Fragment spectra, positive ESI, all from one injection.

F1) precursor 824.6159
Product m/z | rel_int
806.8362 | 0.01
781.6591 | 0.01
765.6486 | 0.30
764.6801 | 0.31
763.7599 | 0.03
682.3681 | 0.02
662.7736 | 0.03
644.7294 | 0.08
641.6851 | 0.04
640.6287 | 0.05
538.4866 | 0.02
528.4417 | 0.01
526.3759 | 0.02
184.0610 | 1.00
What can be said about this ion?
Best ion formula, uncertain: C47H87NO8P+. tR 21.7 min.
Peak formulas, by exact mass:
184.0610 C8H10NO4+

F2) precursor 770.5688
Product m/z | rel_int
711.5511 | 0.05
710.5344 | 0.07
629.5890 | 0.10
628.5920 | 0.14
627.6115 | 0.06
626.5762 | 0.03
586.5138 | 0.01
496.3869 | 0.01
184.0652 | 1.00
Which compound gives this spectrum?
Best ion formula, uncertain: C43H81NO8P+. A better scan would help confirm this. (p = 0.89). tR 19.5 min.
Peak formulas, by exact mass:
629.5890 C42H77O3+

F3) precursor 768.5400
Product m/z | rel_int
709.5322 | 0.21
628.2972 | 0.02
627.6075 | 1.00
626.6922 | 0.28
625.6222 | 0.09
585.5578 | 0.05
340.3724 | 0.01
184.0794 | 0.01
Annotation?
Best ion formula, uncertain: C43H77NO8P+. The selected precursor is its M+2 isotope peak. tR 19.6 min.

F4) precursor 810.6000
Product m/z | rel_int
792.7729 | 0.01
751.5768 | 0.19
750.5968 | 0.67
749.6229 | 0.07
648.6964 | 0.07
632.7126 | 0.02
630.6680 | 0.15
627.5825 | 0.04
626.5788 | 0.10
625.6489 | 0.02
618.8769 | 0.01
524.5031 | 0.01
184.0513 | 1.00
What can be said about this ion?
Best ion formula, uncertain: C46H85NO8P+. A better scan would help confirm this. tR 21.1 min.

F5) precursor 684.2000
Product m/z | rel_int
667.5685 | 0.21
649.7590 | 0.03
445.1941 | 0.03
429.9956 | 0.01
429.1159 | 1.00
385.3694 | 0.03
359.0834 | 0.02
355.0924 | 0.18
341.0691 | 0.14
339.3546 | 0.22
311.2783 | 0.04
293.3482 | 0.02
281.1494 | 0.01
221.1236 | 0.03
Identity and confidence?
Reads as siloxane background ion. A better scan would help confirm this. (p = 0.93). tR 22.1 min.

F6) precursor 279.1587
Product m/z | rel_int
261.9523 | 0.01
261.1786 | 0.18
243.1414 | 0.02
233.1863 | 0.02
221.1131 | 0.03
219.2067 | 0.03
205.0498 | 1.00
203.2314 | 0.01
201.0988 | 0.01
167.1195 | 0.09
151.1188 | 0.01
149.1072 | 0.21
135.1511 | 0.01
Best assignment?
Ion formula C16H23O4+; adduct and structure open. A better scan would help confirm this. Some main peaks are unassigned, so the spectrum may be mixed. tR 19.8 min.

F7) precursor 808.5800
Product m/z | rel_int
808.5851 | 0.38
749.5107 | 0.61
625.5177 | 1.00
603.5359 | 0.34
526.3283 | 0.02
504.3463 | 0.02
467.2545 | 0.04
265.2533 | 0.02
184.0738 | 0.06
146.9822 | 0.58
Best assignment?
Best ion formula, uncertain: C44H84NNaO8P+. (p = 0.64). tR 21.0 min.
Peak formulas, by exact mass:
146.9822 C2H5NaO4P+
467.2545 C23H41NaO6P+
603.5359 C39H71O4+
749.5107 C41H75NaO8P+ loss of C3H9N
808.5851 C44H84NNaO8P+ (precursor)

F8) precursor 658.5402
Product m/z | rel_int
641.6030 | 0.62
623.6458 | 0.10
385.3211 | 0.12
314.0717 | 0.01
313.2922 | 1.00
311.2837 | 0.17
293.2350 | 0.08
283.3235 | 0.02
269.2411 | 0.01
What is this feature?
Best ion formula, uncertain: C41H72NO5+. A better scan would help confirm this. Some main peaks are unassigned, so the spectrum may be mixed. tR 22.0 min.

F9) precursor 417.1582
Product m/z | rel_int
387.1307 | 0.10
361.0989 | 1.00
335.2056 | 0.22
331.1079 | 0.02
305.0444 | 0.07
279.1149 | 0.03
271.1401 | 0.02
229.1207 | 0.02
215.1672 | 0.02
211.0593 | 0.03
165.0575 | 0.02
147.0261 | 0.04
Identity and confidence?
Best ion formula, uncertain: C22H26ClN2O4+. A better scan would help confirm this. Some main peaks are unassigned, so the spectrum may be mixed. tR 20.6 min.

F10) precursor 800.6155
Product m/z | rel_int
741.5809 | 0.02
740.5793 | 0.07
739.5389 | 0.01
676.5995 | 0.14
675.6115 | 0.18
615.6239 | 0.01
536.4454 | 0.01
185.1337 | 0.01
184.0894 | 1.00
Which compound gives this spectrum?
Best ion formula, uncertain: C45H87NO8P+. A better scan would help confirm this. (p = 0.69). tR 21.5 min.
Peak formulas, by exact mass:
676.5995 C39H83NO5P+

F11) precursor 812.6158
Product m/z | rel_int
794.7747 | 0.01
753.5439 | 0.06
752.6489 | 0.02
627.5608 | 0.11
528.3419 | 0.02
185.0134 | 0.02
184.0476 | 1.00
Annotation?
Best ion formula, uncertain: C46H87NO8P+. A better scan would help confirm this. Some main peaks are unassigned, so the spectrum may be mixed. tR 21.5 min.

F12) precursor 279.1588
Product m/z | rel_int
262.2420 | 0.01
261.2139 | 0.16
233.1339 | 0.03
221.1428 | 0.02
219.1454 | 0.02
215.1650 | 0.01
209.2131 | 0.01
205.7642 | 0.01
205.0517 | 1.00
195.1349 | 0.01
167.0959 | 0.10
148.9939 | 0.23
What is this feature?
Ion formula C16H23O4+; adduct and structure open. A better scan would help confirm this. Some main peaks are unassigned, so the spectrum may be mixed. tR 21.8 min.

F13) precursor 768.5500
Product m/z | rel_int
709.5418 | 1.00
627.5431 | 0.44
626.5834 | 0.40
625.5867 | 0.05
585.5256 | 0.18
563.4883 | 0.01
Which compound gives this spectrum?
A weak lead: PE 38:4, C43H78NO8P, [M+H]+. (p = 0.59). tR 19.7 min.
Peak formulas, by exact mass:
585.5256 C39H69O3+
709.5418 C41H76NO6P+•

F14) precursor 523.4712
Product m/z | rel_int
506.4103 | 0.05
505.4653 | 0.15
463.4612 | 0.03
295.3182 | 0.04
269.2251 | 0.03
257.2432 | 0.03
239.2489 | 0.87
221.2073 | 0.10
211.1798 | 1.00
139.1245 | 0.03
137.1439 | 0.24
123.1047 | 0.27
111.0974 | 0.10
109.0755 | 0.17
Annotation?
Ion formula C33H63O4+; adduct and structure open. A better scan would help confirm this. tR 22.2 min.

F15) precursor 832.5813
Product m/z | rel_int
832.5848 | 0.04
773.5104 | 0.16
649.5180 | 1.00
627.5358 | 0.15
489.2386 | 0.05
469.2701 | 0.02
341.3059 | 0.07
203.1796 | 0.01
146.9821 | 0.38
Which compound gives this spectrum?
A weak lead: PC 38:4, C46H84NO8P, [M+Na]+. (p = 0.50). tR 20.9 min.
Peak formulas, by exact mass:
146.9821 C2H5NaO4P+
341.3059 C21H41O3+
489.2386 C25H39NaO6P+
773.5104 C43H75NaO8P+ loss of C3H9N
832.5848 C46H84NNaO8P+ (precursor)

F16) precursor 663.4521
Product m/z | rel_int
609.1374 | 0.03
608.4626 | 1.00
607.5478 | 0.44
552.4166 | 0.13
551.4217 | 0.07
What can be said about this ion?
Ion formula C42H64O4P+; adduct and structure open. A better scan would help confirm this. Some main peaks are unassigned, so the spectrum may be mixed. tR 21.3 min.

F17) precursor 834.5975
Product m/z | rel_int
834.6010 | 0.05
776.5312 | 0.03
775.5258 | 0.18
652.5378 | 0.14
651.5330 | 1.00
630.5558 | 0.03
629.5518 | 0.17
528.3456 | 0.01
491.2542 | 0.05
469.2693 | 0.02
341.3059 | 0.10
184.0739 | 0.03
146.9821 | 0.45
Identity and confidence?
Best ion formula, uncertain: C46H86NNaO8P+. Likely class: Glycerophospholipids. (p = 0.59). tR 22.0 min.
Peak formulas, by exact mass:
146.9821 C2H5NaO4P+
341.3059 C21H41O3+
491.2542 C25H41NaO6P+
629.5518 C41H73O4+
775.5258 C43H77NaO8P+ loss of C3H9N
834.6010 C46H86NNaO8P+ (precursor)

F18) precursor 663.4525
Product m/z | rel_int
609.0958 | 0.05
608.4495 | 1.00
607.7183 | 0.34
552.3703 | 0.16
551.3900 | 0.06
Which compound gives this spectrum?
Ion formula C42H64O4P+; adduct and structure open. A better scan would help confirm this. Some main peaks are unassigned, so the spectrum may be mixed. tR 21.7 min.

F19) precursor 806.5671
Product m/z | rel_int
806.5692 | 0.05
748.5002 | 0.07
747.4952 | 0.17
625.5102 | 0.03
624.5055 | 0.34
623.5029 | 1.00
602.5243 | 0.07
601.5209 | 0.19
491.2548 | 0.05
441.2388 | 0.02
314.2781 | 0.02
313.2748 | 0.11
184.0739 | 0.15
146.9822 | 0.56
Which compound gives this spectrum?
Best ion formula, uncertain: C44H82NNaO8P+. (p = 0.74). tR 20.3 min.
Peak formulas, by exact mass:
146.9822 C2H5NaO4P+
313.2748 C19H37O3+
491.2548 C25H41NaO6P+
601.5209 C39H69O4+
747.4952 C41H73NaO8P+ loss of C3H9N
806.5692 C44H82NNaO8P+ (precursor)

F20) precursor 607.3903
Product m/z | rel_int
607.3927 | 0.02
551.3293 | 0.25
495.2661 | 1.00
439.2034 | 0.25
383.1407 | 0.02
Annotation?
Likely formula C38H55O4P ([M+H]+, ion C38H56O4P+). Likely class: Organic phosphoric acids and derivatives. (p = 0.88). tR 21.4 min.
Peak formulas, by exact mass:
439.2034 C26H32O4P+
495.2661 C30H40O4P+
551.3293 C34H48O4P+ loss of C4H8
607.3927 C38H56O4P+ (precursor)
Chance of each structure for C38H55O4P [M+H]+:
CC(C)(C)c1ccc(OP(=O)(Oc2ccc(C(C)(C)C)cc2C(C)(C)C)Oc2ccc(C(C)(C)C)cc2C(C)(C)C)cc1 (in silico) (0.16)
(2-tert-butylphenyl) bis(2,4-ditert-butylphenyl) phosphate, CC(C)(C)c1ccc(OP(=O)(Oc2ccccc2C(C)(C)C)Oc2ccc(C(C)(C)C)cc2C(C)(C)C)c(C(C)(C)C)c1 (0.04)
none of these (0.80)

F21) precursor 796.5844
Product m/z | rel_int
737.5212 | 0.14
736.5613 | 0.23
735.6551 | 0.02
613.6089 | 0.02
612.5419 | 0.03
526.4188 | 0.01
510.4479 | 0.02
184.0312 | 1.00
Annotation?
A weak lead: PE 40:4, C45H82NO8P, [M+H]+. A better scan would help confirm this. (p = 0.64). tR 19.9 min.
Peak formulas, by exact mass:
736.5613 C43H79NO6P+ loss of C2H4O2

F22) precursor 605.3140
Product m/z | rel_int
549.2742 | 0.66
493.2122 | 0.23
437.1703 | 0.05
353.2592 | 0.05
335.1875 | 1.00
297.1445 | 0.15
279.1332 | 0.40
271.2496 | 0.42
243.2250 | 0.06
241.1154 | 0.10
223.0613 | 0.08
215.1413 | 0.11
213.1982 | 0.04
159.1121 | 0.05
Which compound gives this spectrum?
Ion formula C33H51O6P2+; adduct and structure open. A better scan would help confirm this. tR 20.6 min.

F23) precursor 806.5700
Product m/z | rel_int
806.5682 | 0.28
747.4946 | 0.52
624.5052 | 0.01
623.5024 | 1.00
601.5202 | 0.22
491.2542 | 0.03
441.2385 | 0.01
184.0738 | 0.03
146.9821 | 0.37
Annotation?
Probably PC 36:3, C44H82NO8P, as [M+Na]+. (p = 0.83). tR 20.0 min.
Peak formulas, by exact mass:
146.9821 C2H5NaO4P+
601.5202 C39H69O4+
747.4946 C41H73NaO8P+ loss of C3H9N
806.5682 C44H82NNaO8P+ (precursor)

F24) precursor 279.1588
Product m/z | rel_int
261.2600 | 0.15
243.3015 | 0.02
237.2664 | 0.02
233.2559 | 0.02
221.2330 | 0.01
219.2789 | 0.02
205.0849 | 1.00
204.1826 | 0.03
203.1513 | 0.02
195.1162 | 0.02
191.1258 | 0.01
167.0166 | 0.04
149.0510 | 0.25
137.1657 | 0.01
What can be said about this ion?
Best ion formula, uncertain: C16H23O4+. tR 21.0 min.

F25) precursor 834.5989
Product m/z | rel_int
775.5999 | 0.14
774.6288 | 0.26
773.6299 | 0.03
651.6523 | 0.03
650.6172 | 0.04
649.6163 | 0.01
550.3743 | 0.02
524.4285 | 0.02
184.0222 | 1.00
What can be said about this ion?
Best ion formula, uncertain: C48H85NO8P+. A better scan would help confirm this. tR 20.4 min.

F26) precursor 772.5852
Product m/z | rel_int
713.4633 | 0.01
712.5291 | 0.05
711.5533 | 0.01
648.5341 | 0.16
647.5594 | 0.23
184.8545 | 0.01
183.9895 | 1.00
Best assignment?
Ion formula C43H83NO8P+; adduct and structure open. A better scan would help confirm this. Some main peaks are unassigned, so the spectrum may be mixed. tR 19.8 min.

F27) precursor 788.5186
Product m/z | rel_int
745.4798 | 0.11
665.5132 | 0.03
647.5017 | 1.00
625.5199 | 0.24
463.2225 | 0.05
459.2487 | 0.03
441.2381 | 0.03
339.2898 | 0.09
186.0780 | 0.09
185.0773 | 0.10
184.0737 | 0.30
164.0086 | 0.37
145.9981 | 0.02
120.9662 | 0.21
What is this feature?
Best ion formula, uncertain: C43H76NNaO8P+. (p = 0.84). tR 19.6 min.
Peak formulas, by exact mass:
164.0086 C2H8NNaO4P+
339.2898 C21H39O3+
745.4798 C41H71NaO8P+ loss of C2H5N

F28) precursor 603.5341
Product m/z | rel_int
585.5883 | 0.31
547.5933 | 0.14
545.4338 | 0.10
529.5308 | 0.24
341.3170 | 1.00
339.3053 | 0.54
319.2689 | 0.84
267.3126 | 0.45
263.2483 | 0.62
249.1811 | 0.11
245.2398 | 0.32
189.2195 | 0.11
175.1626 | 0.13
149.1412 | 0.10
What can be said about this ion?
Best ion formula, uncertain: C39H71O4+. tR 21.6 min.

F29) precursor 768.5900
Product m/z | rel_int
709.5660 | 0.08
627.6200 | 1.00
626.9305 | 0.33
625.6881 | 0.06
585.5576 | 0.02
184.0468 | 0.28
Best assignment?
Best ion formula, uncertain: C44H83NO7P+. tR 20.3 min.

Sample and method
Sample origin: Homo sapiens
Acquired on: LTQ Orbitrap Velos
Sample metadata: method: lipidomics LC-MS/MS positive mode, LTQ Orbitrap Velos; treatment: mock infection (no virus); material: hepatocarcinoma cell line cells; time: 24 h; extract: chloroform/methanol lipid phase (MPLEx)
Title: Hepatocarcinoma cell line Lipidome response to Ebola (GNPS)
Keywords: omics, lipidomics, Ebola
Accession: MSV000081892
